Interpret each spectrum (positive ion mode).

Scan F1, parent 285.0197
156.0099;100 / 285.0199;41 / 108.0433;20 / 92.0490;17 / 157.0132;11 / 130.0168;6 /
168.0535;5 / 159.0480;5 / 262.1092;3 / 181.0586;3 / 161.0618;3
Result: [M+H]+ of C10H9ClN4O2S, probably Sulfachloropyridazine, Nc1ccc(S(=O)(=O)Nc2ccc(Cl)nn2)cc1. Confidence 0.89. tR 3.0 min.
Peak assignments: 92.0490: C6H6N+ (*c1ccc(N)cc1); 108.0433: C6H6NO+; 130.0168: C4H5ClN3+ (*Nc1ccc(Cl)nn1); 156.0099: C6H6NO2S+ (*S(=O)(=O)c1ccc(N)cc1); 285.0199: C10H10ClN4O2S+ (precursor)
Candidates for C10H9ClN4O2S [M+H]+, with the chance of each: 0.89 Sulfachloropyridazine, Nc1ccc(S(=O)(=O)Nc2ccc(Cl)nn2)cc1; 0.04 Sulfaclozine, Nc1ccc(S(=O)(=O)Nc2cncc(Cl)n2)cc1; 0.07 other

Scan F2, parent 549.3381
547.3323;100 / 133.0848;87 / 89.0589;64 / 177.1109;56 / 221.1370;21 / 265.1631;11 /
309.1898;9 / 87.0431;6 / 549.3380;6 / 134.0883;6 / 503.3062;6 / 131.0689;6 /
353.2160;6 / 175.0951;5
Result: Fragments with one fitting formula: 89.0589 C4H9O2+, 87.0431 C4H7O2+. No formula scored well. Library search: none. tR 3.0 min.

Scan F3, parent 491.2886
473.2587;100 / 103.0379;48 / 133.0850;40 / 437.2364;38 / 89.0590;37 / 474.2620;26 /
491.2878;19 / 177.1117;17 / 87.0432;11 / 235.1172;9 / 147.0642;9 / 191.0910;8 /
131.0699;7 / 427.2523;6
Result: Best ion formula, uncertain: C28H44O5P+. The call may need more than this one scan. tR 2.9 min.

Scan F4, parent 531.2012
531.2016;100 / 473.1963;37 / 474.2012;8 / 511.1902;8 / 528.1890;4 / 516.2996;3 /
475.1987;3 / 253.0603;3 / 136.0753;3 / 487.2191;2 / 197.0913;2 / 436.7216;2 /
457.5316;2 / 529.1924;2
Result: Losses from the precursor: HF to 511.1902. Fragments with one fitting formula: 136.0753 C8H10NO+. No formula scored well. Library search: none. tR 2.9 min.

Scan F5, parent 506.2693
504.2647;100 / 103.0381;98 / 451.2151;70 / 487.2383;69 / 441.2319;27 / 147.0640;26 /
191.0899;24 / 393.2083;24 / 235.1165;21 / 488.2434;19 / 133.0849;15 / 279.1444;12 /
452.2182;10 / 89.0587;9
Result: Fragments with one fitting formula: 103.0381 C4H7O3+, 89.0587 C4H9O2+. No formula scored well. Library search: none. tR 2.9 min.

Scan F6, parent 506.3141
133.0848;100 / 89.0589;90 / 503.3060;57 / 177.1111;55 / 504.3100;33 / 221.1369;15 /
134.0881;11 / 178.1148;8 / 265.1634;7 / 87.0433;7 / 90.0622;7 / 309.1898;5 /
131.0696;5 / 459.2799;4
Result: Ion C21H48NO12+, likely [M+NH4]+ of C21H44O12; structure open. This scan alone may not settle the call. Confidence 0.71. tR 3.0 min.
Peak assignments: 87.0433: C4H7O2+; 89.0589: C4H9O2+; 131.0696: C6H11O3+; 133.0848: C6H13O3+; 177.1111: C8H17O4+; 221.1369: C10H21O5+; 265.1634: C12H25O6+; 459.2799: C20H43O11+

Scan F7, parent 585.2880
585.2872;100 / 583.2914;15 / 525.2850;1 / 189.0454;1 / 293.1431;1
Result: Best ion formula, uncertain: C24H50KO13+. This ion alone may not settle the call. tR 3.0 min.

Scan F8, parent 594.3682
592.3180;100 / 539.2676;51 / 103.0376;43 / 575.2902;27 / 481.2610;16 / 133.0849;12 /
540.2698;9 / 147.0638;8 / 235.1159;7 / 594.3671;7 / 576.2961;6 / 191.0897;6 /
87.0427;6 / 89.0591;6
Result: Ion C25H56NO14+, likely [M+NH4]+ of C25H52O14; structure open. Much of the strong signal is not assigned to this ion. tR 3.1 min.

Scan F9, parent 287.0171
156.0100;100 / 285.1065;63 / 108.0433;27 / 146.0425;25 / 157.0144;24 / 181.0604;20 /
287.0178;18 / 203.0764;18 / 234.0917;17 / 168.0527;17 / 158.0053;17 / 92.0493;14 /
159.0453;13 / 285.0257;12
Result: No formula scored well. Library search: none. tR 3.0 min.

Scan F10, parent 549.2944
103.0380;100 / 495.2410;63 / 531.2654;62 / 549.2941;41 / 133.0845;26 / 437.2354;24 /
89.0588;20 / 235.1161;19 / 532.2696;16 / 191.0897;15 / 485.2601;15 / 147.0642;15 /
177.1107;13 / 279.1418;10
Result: Fragments with one fitting formula: 103.0380 C4H7O3+, 89.0588 C4H9O2+. No formula scored well. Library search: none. tR 3.0 min.

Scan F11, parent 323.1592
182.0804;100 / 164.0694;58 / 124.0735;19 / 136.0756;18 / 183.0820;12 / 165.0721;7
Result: Best ion formula, uncertain: C16H23N2O5+. Confidence 0.51. tR 3.0 min.
Peak assignments: 136.0756: C8H10NO+; 164.0694: C9H10NO2+; 182.0804: C9H12NO3+

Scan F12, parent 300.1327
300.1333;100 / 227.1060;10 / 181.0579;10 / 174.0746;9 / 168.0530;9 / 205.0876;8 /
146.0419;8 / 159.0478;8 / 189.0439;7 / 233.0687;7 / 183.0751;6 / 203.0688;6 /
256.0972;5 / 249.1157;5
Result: Best ion formula, uncertain: C11H19ClN7O+. This scan alone may not settle the call. tR 3.1 min.

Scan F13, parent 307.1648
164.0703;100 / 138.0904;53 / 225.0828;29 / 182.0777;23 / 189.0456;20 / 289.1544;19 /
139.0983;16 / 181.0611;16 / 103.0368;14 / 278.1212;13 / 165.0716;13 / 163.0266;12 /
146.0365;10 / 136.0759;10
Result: Ion C16H23N2O4+, likely [M+H]+ of C16H22N2O4; structure open. Confidence 0.80. tR 3.1 min.
Peak assignments: 136.0759: C8H10NO+; 138.0904: C8H12NO+; 164.0703: C9H10NO2+; 289.1544: C16H21N2O3+

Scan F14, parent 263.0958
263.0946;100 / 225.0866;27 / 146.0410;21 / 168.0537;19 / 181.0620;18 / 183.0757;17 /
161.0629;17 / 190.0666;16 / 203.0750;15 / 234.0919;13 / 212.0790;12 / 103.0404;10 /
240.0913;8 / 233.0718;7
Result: No formula scored well. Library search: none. tR 2.9 min.

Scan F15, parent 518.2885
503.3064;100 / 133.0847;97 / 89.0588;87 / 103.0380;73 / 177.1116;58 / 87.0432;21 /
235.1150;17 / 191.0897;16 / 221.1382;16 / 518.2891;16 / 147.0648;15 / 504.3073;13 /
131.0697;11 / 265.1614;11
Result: Fragments with one fitting formula: 131.0697 C6H11O3+, 103.0380 C4H7O3+, 89.0588 C4H9O2+, 87.0432 C4H7O2+. No formula scored well. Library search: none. tR 3.0 min.

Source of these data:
Sample origin: Homo sapiens
Mass spectrometer: maXis impact HD
Material: stool (fecal swab)
Method: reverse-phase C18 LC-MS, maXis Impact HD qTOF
Extract: 90% ethanol-water
Project: American Gut Phase 1 - Metabolomics
